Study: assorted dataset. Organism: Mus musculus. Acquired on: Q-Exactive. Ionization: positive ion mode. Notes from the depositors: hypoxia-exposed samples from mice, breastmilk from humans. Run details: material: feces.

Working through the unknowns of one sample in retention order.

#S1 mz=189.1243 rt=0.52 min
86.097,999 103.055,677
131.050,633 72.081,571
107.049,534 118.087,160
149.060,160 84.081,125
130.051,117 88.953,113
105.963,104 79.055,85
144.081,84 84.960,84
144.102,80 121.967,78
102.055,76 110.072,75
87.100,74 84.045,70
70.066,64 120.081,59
Likely formula C8H16N2O3 ([M+H]+, ion C8H17N2O3+). Class: Carboxylic acids and derivatives. Estimated probability 0.77.
Assigned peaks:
- 70.066 = C4H8N+
- 72.081 = C4H10N+
- 79.055 = C6H7+
- 84.045 = C4H6NO+
- 84.081 = C5H10N+
- 86.097 = C5H12N+
- 102.055 = C4H8NO2+
- 107.049 = C7H7O+
- 118.087 = C5H12NO2+
- 130.051 = C5H8NO3+
- 144.102 = C7H14NO2+

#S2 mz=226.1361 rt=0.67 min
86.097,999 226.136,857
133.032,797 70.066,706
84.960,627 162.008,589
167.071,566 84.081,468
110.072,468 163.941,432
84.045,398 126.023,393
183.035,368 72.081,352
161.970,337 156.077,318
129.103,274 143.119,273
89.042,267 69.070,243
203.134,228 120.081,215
Small ions: 120.081 C8H10N+, 110.072 C5H8N3+, 86.097 C5H12N+, 84.081 C5H10N+, 72.081 C4H10N+, 70.066 C4H8N+, 69.070 C5H9+. Formula: undetermined. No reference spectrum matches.

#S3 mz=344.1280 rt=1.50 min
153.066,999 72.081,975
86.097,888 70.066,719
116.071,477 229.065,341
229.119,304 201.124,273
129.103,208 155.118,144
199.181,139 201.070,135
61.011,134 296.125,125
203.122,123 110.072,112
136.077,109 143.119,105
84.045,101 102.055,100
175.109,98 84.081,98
Mass differences fit CH4S to 296.125. Small ions: 155.118 C8H15N2O+, 153.066 C7H9N2O2+, 143.119 C7H15N2O+, 136.077 C8H10NO+, 129.103 C6H13N2O+, 116.071 C5H10NO2+, 110.072 C5H8N3+, 102.055 C4H8NO2+, 86.097 C5H12N+, 84.081 C5H10N+, 84.045 C4H6NO+, 72.081 C4H10N+, 70.066 C4H8N+. Tentative formulas, best first: C14H22N3O5S+ (score 0.49, explains 96%). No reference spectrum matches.

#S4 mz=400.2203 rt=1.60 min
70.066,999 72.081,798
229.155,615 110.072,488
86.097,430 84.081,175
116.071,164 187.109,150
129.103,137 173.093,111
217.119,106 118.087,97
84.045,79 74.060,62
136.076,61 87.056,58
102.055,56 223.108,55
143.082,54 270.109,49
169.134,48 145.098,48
Small ions: 173.093 C7H13N2O3+, 143.082 C6H11N2O2+, 136.076 C8H10NO+, 129.103 C6H13N2O+, 118.087 C5H12NO2+, 116.071 C5H10NO2+, 110.072 C5H8N3+, 102.055 C4H8NO2+, 87.056 C3H7N2O+, 86.097 C5H12N+, 84.081 C5H10N+, 84.045 C4H6NO+, 74.060 C3H8NO+, 72.081 C4H10N+, 70.066 C4H8N+. Tentative formulas, best first: C17H30N5O6+ (score 0.16, explains 100%). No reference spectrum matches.

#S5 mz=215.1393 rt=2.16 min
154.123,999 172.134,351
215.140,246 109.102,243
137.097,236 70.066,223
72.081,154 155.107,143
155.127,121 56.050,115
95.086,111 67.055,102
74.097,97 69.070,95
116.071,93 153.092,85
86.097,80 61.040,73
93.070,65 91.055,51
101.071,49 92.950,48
[M+H]+ of C10H18N2O3, probably Dethiobiotin, CC1NC(=O)NC1CCCCCC(=O)O. Estimated probability 0.74.
Structure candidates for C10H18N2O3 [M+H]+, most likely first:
- 74% Dethiobiotin, CC1NC(=O)NC1CCCCCC(=O)O
- 26% other
Assigned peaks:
- 56.050 = C3H6N+
- 67.055 = C5H7+
- 69.070 = C5H9+
- 70.066 = C4H8N+
- 72.081 = C4H10N+
- 74.097 = C4H12N+
- 86.097 = C5H12N+
- 91.055 = C7H7+
- 93.070 = C7H9+
- 95.086 = C7H11+
- 101.071 = C4H9N2O+ (*C1NC(=O)NC1C)
- 109.102 = C8H13+
- 116.071 = C5H10NO2+
- 137.097 = C9H13O+
- 153.092 = C9H13O2+
- 154.123 = C9H16NO+
- 155.107 = C9H15O2+
- 172.134 = C9H18NO2+
- 215.140 = precursor

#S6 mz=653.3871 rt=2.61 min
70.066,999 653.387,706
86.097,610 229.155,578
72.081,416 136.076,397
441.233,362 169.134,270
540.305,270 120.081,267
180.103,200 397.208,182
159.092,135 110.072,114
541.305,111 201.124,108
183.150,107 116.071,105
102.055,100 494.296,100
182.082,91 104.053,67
Likely formula C29H54N6O9 ([M+Na]+, ion C29H54N6NaO9+). This ion alone may not settle the call. Estimated probability 0.73.
Assigned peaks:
- 70.066 = C4H8N+
- 72.081 = C4H10N+
- 86.097 = C5H12N+
- 102.055 = C4H8NO2+
- 110.072 = C5H8N3+
- 116.071 = C5H10NO2+
- 120.081 = C8H10N+
- 136.076 = C8H10NO+
- 159.092 = C10H11N2+
- 169.134 = C9H17N2O+
- 180.103 = C10H14NO2+
- 182.082 = C9H12NO3+
- 183.150 = C10H19N2O+
- 201.124 = C9H17N2O3+
- 229.155 = C11H21N2O3+
- 397.208 = C16H30N4NaO6+
- 494.296 = C22H41N5NaO6+
- 653.387 = precursor

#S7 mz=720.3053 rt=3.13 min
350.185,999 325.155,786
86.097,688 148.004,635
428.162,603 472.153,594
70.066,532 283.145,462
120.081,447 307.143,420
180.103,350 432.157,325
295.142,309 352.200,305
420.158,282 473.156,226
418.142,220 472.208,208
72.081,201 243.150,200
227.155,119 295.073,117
Likely formula C35H47N5O8S ([M+Na]+, ion C35H47N5NaO8S+). This ion alone may not settle the call. Estimated probability 0.79.
Assigned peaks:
- 70.066 = C4H8N+
- 72.081 = C4H10N+
- 86.097 = C5H12N+
- 120.081 = C8H10N+
- 148.004 = C2H7NNaO3S+
- 180.103 = C10H14NO2+
- 243.150 = C15H19N2O+

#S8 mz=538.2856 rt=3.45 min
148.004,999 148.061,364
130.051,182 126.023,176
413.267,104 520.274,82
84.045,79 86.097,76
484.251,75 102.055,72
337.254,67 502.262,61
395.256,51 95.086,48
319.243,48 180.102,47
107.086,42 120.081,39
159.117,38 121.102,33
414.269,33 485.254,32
Small ions: 148.061 C5H10NO4+, 130.051 C5H8NO3+, 102.055 C4H8NO2+, 86.097 C5H12N+, 84.045 C4H6NO+. Formula: undetermined. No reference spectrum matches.

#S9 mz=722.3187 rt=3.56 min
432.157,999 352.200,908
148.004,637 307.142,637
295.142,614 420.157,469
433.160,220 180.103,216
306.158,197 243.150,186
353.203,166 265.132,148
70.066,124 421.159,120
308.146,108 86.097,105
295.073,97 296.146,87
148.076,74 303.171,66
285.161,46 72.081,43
Likely formula C35H49N5O8S ([M+Na]+, ion C35H49N5NaO8S+). Class: Tetrapyrroles and derivatives. This ion alone may not settle the call. Estimated probability 0.80.
Assigned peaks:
- 70.066 = C4H8N+
- 72.081 = C4H10N+
- 86.097 = C5H12N+
- 148.004 = C2H7NNaO3S+
- 148.076 = C9H10NO+
- 180.103 = C10H14NO2+
- 243.150 = C15H19N2O+
- 265.132 = C15H18N2NaO+

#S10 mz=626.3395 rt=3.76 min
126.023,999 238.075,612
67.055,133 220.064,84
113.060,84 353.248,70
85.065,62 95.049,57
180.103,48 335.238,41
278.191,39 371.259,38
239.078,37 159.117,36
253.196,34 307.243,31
Small ions: 113.060 C6H9O2+, 95.049 C6H7O+, 85.065 C5H9O+, 67.055 C5H7+. Formula: undetermined. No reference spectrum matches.

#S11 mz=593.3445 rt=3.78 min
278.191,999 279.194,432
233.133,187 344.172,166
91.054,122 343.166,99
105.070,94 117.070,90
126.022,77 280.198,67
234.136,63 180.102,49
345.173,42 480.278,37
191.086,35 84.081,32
Small ions: 117.070 C9H9+, 105.070 C8H9+, 91.054 C7H7+. Formula: undetermined. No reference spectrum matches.

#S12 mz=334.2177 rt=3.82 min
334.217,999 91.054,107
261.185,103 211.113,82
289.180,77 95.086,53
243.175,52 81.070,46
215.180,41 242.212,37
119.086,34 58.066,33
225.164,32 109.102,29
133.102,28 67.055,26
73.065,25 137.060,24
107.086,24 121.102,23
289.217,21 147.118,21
Small ions: 147.118 C11H15+, 133.102 C10H13+, 121.102 C9H13+, 119.086 C9H11+, 109.102 C8H13+, 107.086 C8H11+, 95.086 C7H11+, 91.054 C7H7+, 81.070 C6H9+, 73.065 C4H9O+, 67.055 C5H7+, 58.066 C3H8N+. Formula: undetermined. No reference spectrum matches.

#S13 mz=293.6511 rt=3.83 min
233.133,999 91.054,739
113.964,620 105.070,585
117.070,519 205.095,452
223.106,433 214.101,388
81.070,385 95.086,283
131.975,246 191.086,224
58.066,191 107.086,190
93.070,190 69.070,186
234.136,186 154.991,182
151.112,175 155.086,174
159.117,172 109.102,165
Small ions: 93.070 C7H9+, 91.054 C7H7+, 81.070 C6H9+, 69.070 C5H9+, 58.066 C3H8N+. Formula: undetermined. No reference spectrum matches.

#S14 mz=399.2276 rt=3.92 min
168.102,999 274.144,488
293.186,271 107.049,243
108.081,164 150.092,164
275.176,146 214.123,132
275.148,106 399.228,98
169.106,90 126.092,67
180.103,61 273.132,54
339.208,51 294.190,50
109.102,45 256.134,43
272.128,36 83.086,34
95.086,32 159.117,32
Likely formula C23H30N2O4 ([M+H]+, ion C23H31N2O4+). Estimated probability 0.83.
Assigned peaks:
- 107.049 = C7H7O+
- 108.081 = C7H10N+
- 109.102 = C8H13+
- 126.092 = C7H12NO+
- 150.092 = C9H12NO+
- 168.102 = C9H14NO2+
- 180.103 = C10H14NO2+
- 214.123 = C14H16NO+
- 256.134 = C16H18NO2+
- 274.144 = C16H20NO3+
- 275.176 = C16H23N2O2+
- 293.186 = C16H25N2O3+
- 339.208 = C21H27N2O2+
- 399.228 = precursor

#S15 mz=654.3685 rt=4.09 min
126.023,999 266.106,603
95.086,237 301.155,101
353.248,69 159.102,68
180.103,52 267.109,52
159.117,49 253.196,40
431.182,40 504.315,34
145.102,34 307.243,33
Small ions: 159.102 C8H15O3+, 95.086 C7H11+. Formula: undetermined. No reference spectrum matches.
